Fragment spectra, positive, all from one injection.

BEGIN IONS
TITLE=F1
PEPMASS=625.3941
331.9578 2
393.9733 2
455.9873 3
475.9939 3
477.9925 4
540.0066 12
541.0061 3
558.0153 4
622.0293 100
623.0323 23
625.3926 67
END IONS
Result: The ion is C32H58NaO10+. Another ion of the same compound would help confirm this. Some main peaks are unassigned, so the spectrum may be mixed. RT = 12.1 min

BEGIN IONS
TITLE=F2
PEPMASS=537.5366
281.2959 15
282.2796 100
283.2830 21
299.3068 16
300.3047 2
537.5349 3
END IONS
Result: [M+H]+ of C34H68N2O2; a weak lead is N-[2-(hexadecanoylamino)ethyl]hexadecanamide, CCCCCCCCCCCCCCCC(=O)NCCNC(=O)CCCCCCCCCCCCCCC or something close to it. Likely class: Fatty Acyls. Estimated probability 0.68. RT = 11.3 min.
Assigned peaks: 281.2959 C18H37N2+; 282.2796 C18H36NO+; 299.3068 C18H39N2O+; 537.5349 C34H69N2O2+ precursor
Ranked candidates for C34H68N2O2 [M+H]+: N-[2-(hexadecanoylamino)ethyl]hexadecanamide, CCCCCCCCCCCCCCCC(=O)NCCNC(=O)CCCCCCCCCCCCCCC, p=0.68; not listed, p=0.32

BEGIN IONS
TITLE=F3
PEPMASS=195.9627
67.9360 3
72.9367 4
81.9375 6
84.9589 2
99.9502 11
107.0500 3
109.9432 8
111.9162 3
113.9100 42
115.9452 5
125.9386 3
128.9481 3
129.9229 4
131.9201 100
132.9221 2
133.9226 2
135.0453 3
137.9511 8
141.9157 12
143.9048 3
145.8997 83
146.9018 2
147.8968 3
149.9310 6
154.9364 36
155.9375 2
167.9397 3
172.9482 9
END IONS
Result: Likely inorganic or metal-containing ion. Estimated probability 0.80. RT = 12.3 min

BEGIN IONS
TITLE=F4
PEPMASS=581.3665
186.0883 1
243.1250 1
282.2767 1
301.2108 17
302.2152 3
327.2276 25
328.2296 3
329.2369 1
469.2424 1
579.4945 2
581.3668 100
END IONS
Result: Ion formula probably C30H54NaO9+. Another ion of the same compound would help confirm this. RT = 11.4 min

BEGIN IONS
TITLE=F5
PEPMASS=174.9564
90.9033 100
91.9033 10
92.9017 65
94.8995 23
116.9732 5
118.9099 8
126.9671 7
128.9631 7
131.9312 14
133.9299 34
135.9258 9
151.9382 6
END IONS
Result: Likely inorganic or metal-containing ion. Estimated probability 0.80. RT = 12.2 min

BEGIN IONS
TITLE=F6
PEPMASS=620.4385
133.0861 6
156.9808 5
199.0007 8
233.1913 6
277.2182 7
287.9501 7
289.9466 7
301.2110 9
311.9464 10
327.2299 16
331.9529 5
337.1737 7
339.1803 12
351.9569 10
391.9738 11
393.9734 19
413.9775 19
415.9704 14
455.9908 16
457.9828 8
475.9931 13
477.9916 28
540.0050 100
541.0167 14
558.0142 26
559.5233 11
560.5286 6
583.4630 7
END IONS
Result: The ion is C32H62NO10+. A better scan would help confirm this. Some main peaks are unassigned, so the spectrum may be mixed. RT = 11.5 min

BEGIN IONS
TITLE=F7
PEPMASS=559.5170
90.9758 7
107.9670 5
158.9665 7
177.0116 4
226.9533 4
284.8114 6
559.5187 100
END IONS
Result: Likely inorganic or metal-containing ion. Estimated probability 0.80. RT = 12.0 min

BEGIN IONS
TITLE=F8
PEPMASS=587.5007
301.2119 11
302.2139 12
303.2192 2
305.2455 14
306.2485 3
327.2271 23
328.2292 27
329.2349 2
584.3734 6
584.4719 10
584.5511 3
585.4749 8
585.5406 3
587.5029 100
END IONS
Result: Ion formula probably C36H68NaO4+. RT = 11.4 min

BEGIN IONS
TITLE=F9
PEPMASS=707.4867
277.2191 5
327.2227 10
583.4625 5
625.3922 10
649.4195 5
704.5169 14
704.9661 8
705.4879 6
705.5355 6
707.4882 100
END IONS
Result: Ion formula probably C45H71O2S2+. A better scan would help confirm this. RT = 11.5 min

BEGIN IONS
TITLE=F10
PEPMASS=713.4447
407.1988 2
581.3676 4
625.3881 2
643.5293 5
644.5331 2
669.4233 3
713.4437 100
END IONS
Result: Ion formula probably C36H66NaO12+. Another ion of the same compound would help confirm this. RT = 11.8 min

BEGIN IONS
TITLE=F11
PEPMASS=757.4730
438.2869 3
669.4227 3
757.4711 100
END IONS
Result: The ion is C38H70NaO13+. Another ion of the same compound would help confirm this. RT = 11.6 min

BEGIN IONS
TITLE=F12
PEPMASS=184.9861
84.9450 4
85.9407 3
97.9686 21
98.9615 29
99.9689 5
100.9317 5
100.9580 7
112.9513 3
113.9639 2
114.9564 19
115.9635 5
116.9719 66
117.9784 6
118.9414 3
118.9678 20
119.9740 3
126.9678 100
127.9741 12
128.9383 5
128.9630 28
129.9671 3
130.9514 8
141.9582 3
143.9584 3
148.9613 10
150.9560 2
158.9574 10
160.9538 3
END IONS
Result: Likely inorganic or metal-containing ion. Estimated probability 0.80. RT = 12.2 min

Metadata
Organism: Homo sapiens
Instrument: maXis
Preparation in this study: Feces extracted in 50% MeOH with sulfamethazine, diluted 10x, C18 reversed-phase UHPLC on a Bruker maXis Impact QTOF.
Run details: clinical group: HIV infection with opioid and methamphetamine addiction; treatment: with buffer; material: feces; method: C18 RP-UHPLC, Bruker maXis Impact; extract: 50% methanol
Study: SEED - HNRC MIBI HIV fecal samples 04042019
Tags: CMI, SEED, HIV, fecal, Human
